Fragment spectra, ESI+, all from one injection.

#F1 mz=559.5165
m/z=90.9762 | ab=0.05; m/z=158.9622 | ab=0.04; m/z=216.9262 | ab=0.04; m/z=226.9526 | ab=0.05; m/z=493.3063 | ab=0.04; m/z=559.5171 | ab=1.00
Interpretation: Reads as inorganic or metal-containing ion. (p = 0.65). It comes off at 11.8 min.

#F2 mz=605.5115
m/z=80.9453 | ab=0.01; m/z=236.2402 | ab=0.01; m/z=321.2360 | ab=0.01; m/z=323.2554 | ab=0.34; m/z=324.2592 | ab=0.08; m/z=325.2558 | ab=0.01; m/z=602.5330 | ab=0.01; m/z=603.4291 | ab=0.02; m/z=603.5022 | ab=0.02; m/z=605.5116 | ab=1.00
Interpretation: Likely formula C36H70O5 ([M+Na]+, ion C36H70NaO5+). Another ion of the same compound would help confirm this. (p = 0.85). It comes off at 10.2 min.
Peak assignments: 605.5116: C36H70NaO5+ precursor; 323.2554: C18H36NaO3+

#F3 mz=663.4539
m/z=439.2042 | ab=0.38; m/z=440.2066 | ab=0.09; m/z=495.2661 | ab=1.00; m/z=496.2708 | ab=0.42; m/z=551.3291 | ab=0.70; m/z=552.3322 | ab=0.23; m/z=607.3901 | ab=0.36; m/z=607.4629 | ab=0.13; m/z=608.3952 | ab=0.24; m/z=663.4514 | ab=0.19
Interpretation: Likely Tris(2,4-di-tert-butylphenyl)phosphate, CC(C)(C)c1ccc(OP(=O)(Oc2ccc(C(C)(C)C)cc2C(C)(C)C)Oc2ccc(C(C)(C)C)cc2C(C)(C)C)c(C(C)(C)C)c1 (C42H63O4P, [M+H]+). It comes off at 10.9 min.

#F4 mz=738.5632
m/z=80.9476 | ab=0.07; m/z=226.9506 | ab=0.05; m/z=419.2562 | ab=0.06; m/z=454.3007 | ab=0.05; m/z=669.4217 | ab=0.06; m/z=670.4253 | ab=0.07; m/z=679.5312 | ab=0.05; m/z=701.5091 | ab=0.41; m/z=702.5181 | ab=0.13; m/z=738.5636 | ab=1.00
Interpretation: Best ion formula, uncertain: C44H77NNaO6+. Another ion of the same compound would help confirm this. It comes off at 10.8 min.

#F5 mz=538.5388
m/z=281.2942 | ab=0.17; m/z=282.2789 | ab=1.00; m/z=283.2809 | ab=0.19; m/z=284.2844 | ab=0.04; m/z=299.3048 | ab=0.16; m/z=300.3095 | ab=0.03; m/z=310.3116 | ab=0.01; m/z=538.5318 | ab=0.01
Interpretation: Tentatively N-[2-(hexadecanoylamino)ethyl]hexadecanamide, CCCCCCCCCCCCCCCC(=O)NCCNC(=O)CCCCCCCCCCCCCCC or a related isomer (C34H68N2O2, [M+H]+). The selected precursor is its M+1 isotope peak. (p = 0.53). It comes off at 11.3 min.

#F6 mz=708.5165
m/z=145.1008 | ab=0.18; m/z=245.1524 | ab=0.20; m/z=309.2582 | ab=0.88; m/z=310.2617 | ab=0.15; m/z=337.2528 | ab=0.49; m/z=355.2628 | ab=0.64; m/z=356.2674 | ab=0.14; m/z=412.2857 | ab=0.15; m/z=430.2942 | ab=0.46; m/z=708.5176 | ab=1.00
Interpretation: The ion is C42H71NNaO6+. Another ion of the same compound would help confirm this. It comes off at 9.9 min.

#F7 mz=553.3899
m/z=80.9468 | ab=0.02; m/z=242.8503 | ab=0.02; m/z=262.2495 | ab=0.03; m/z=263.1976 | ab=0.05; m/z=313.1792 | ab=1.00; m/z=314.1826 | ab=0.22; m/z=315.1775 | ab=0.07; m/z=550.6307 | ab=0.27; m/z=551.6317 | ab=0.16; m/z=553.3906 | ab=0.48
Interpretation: Best ion formula, uncertain: C30H58NaO5S+. (p = 0.71). It comes off at 9.8 min.
Peak assignments: 553.3906: C30H58NaO5S+ precursor; 313.1792: C15H30NaO3S+; 263.1976: C15H28NaO2+
Candidates for C30H58O5S [M+Na]+, with the chance of each: Didodecyl 3,3'-sulphinylbispropionate, CCCCCCCCCCCCOC(=O)CC[S+]([O-])CCC(=O)OCCCCCCCCCCCC: 0.37; something else: 0.63

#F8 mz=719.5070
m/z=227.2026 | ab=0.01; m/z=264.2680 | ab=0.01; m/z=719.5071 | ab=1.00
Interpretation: The ion is C40H72NaO9+. Another ion of the same compound would help confirm this. It comes off at 9.5 min.

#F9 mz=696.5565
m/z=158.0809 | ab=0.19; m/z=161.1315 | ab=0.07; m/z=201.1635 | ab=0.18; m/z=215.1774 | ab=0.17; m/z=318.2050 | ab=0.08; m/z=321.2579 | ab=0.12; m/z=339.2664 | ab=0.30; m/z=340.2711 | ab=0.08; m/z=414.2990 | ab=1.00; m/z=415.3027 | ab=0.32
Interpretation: Best ion formula, uncertain: C44H74NO5+. (p = 0.81). It comes off at 10.0 min.
Peak assignments: 414.2990: C26H40NO3+; 339.2664: C24H35O+; 318.2050: C19H28NO3+; 201.1635: C15H21+; 161.1315: C12H17+; 158.0809: C7H12NO3+

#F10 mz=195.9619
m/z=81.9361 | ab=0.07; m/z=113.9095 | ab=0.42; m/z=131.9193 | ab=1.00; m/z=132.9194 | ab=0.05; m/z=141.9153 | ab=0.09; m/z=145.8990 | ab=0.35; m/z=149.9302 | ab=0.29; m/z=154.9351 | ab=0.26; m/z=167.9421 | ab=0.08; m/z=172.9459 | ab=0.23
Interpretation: Reads as inorganic or metal-containing ion. (p = 0.80). It comes off at 12.3 min.

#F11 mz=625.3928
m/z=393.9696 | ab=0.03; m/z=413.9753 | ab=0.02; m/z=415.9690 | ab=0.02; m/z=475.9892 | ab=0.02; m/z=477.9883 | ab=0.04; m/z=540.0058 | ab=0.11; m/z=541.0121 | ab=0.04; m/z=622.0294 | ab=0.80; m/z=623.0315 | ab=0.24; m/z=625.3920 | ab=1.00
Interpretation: Best ion formula, uncertain: C32H58NaO10+. Another ion of the same compound would help confirm this. Much of the strong signal is not assigned to this ion. It comes off at 10.9 min.

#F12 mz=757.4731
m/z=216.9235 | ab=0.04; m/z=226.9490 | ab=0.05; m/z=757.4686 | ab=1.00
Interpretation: Best ion formula, uncertain: C38H70NaO13+. Another ion of the same compound would help confirm this. It comes off at 11.6 min.

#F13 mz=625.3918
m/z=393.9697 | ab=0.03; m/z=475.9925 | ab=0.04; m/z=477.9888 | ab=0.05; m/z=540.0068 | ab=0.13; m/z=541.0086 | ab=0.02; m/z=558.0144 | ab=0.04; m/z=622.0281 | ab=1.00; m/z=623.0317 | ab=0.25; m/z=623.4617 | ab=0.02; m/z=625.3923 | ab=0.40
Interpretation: Best ion formula, uncertain: C34H57O10+. This spectrum alone may not be enough to confirm it. Much of the strong signal is not assigned to this ion. It comes off at 10.2 min.

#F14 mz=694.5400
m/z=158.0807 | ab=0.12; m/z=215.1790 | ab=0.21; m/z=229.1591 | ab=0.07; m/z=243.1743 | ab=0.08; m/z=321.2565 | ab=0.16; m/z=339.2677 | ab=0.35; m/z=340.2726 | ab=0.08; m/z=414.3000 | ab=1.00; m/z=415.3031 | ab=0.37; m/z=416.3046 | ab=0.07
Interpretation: Tentatively CCCCCC=CCC=CCCCCCCCC(=O)OC1CCC2(C)C(CCC3C2CC(O)C2(C)C(C(C)CCC(=O)NCC(=O)O)CCC32)C1 or a related isomer (C44H73NO6, [M+H-H2O]+). (p = 0.57). It comes off at 9.6 min.
Peak assignments: 414.3000: C26H40NO3+; 339.2677: C24H35O+; 321.2565: C24H33+; 243.1743: C17H23O+; 215.1790: C16H23+; 158.0807: C7H12NO3+
Candidates for C44H73NO6 [M+H-H2O]+, with the chance of each: CCCCCC=CCC=CCCCCCCCC(=O)OC1CCC2(C)C(CCC3C2CC(O)C2(C)C(C(C)CCC(=O)NCC(=O)O)CCC32)C1: 0.57; something else: 0.43

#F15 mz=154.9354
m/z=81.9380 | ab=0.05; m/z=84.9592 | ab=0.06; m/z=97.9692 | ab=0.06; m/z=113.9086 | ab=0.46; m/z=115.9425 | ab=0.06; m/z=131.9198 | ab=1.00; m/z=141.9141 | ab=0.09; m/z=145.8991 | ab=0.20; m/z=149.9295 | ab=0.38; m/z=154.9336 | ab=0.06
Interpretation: Reads as inorganic or metal-containing ion. (p = 0.80). It comes off at 12.3 min.

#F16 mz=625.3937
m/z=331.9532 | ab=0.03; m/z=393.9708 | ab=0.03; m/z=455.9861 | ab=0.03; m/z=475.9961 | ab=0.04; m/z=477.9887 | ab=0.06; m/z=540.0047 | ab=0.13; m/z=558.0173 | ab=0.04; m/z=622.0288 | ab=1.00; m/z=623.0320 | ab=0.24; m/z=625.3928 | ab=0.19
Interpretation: Best ion formula, uncertain: C32H58NaO10+. Another ion of the same compound would help confirm this. Much of the strong signal is not assigned to this ion. It comes off at 9.7 min.

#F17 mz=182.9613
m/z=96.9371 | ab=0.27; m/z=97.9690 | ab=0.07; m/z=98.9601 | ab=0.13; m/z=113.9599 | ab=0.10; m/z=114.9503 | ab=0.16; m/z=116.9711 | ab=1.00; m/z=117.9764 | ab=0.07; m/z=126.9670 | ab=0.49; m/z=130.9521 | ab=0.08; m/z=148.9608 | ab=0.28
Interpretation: Reads as inorganic or metal-containing ion. (p = 0.80). It comes off at 12.2 min.

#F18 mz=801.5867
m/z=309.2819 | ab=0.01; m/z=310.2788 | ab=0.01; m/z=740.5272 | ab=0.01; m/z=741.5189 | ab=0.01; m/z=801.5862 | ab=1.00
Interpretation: Best ion formula, uncertain: C46H82NaO9+. Another ion of the same compound would help confirm this. It comes off at 10.4 min.

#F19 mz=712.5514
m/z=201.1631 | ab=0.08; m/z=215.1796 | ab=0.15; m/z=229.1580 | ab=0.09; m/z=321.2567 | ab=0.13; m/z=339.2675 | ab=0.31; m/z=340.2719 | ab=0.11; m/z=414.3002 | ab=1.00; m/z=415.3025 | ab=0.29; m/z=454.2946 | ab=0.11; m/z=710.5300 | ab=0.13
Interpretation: Tentatively CCCCCC=CCC=CCCCCCCCC(=O)OC1CCC2(C)C(CCC3C2CC(O)C2(C)C(C(C)CCC(=O)NCC(=O)O)CCC32)C1 or a related isomer (C44H73NO6, [M+H]+). (p = 0.59). It comes off at 9.8 min.
Peak assignments: 454.2946: C28H40NO4+; 414.3002: C26H40NO3+; 339.2675: C24H35O+; 321.2567: C24H33+; 229.1580: C16H21O+; 201.1631: C15H21+
Candidates for C44H73NO6 [M+H]+, with the chance of each: CCCCCC=CCC=CCCCCCCCC(=O)OC1CCC2(C)C(CCC3C2CC(O)C2(C)C(C(C)CCC(=O)NCC(=O)O)CCC32)C1: 0.59; something else: 0.41

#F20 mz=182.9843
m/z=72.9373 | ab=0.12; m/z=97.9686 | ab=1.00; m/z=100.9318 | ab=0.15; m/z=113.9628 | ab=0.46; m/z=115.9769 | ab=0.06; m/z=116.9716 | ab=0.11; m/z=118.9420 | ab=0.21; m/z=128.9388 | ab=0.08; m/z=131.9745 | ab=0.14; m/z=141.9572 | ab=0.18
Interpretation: Reads as inorganic or metal-containing ion. (p = 0.80). It comes off at 12.3 min.

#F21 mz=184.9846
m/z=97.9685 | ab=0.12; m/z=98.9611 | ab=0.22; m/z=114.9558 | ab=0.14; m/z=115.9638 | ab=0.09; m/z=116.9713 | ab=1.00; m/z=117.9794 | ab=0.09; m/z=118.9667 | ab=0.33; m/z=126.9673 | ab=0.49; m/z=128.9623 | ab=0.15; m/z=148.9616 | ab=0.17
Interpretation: Reads as inorganic or metal-containing ion. (p = 0.80). It comes off at 12.2 min.

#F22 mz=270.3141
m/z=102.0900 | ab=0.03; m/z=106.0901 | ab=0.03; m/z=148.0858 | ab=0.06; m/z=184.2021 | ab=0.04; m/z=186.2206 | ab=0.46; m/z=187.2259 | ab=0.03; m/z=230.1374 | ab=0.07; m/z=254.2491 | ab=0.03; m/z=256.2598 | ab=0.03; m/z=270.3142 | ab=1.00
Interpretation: The ion is C18H40N+. This scan alone may not settle the call. (p = 0.95). It comes off at 12.1 min.
Peak assignments: 270.3142: C18H40N+ precursor; 186.2206: C12H28N+ (C6H12 lost)

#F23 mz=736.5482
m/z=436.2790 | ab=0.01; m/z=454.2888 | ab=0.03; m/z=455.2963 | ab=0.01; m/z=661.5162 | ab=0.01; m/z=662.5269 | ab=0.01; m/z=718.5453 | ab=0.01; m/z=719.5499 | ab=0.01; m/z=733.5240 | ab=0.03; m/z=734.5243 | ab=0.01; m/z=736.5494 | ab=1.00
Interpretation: Likely formula C44H75NO6 ([M+Na]+, ion C44H75NNaO6+). It comes off at 10.2 min.

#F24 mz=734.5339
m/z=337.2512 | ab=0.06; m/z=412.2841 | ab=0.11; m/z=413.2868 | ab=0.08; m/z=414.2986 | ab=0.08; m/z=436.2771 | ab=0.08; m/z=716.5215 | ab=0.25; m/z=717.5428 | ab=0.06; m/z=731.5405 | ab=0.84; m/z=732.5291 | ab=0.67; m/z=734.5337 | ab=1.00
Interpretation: Best ion formula, uncertain: C44H73NNaO6+. This scan alone may not settle the call. It comes off at 9.6 min.

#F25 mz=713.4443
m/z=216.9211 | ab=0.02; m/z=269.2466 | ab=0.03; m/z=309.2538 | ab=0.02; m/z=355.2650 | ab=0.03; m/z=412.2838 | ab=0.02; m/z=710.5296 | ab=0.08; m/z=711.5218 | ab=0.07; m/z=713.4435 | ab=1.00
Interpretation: The ion is C36H66NaO12+. Another ion of the same compound would help confirm this. It comes off at 10.1 min.

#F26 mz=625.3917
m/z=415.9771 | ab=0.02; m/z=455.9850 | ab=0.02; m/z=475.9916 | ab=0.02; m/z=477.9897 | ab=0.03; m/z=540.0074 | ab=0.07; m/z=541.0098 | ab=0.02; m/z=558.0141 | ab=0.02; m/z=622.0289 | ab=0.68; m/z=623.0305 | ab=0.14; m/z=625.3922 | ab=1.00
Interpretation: Best ion formula, uncertain: C32H58NaO10+. Another ion of the same compound would help confirm this. It comes off at 11.4 min.

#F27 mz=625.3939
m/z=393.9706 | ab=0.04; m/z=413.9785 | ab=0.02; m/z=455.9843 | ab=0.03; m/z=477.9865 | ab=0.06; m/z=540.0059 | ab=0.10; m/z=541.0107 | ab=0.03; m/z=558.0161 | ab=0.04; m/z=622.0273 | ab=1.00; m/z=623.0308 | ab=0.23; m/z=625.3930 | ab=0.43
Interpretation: Best ion formula, uncertain: C32H58NaO10+. Another ion of the same compound would help confirm this. Much of the strong signal is not assigned to this ion. It comes off at 12.1 min.

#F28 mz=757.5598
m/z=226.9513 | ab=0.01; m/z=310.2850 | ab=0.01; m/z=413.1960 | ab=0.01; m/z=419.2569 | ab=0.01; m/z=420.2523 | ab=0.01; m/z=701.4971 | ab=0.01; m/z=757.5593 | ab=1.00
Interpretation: Best ion formula, uncertain: C44H78NaO8+. Another ion of the same compound would help confirm this. It comes off at 10.4 min.

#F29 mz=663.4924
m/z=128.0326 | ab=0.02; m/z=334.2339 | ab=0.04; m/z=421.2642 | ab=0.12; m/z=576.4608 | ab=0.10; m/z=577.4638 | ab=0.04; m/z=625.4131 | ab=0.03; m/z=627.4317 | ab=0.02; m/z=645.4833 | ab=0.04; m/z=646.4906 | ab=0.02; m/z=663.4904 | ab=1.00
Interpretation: Tentatively Topostin D (D640), CCCCCCCCCCCCCC(CC(=O)NCC(=O)NC(CO)C(=O)O)OC(=O)CCCCCCCCCCCC(C)C or a related isomer (C36H68N2O7, [M+Na]+). This scan alone may not settle the call. (p = 0.50). It comes off at 9.8 min.
Peak assignments: 663.4904: C36H68N2NaO7+ precursor; 576.4608: C35H62NO5+ (CH6NNaO2 lost); 421.2642: C21H38N2NaO5+; 334.2339: C18H33NNaO3+
Candidates for C36H68N2O7 [M+Na]+, with the chance of each: CC(C)CCCCCCCCCCCC(=O)OC(CCCCCCCCCCC(C)C)CC(=O)NCC(=O)NC(CO)C(=O)O: 0.28; NAGlySer 15:0/16:0, CCCCCCCCCCCCCCC(=O)OC(CCCCCCCC)CCCCCCC(=O)NCC(=O)NC(CO)C(=O)O: 0.13; Topostin D (D640), CCCCCCCCCCCCCC(CC(=O)NCC(=O)NC(CO)C(=O)O)OC(=O)CCCCCCCCCCCC(C)C: 0.10; something else: 0.49

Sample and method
Organism or sample type: Homo sapiens
Acquired on: maXis
Preparation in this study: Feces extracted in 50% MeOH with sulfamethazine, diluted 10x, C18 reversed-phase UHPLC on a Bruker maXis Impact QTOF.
Extract: 50% methanol
Material: feces
Treatment: with buffer
Clinical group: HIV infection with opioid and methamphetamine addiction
Method: C18 RP-UHPLC, Bruker maXis Impact
Title: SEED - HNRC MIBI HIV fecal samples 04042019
Tags: CMI, SEED, HIV, fecal, Human
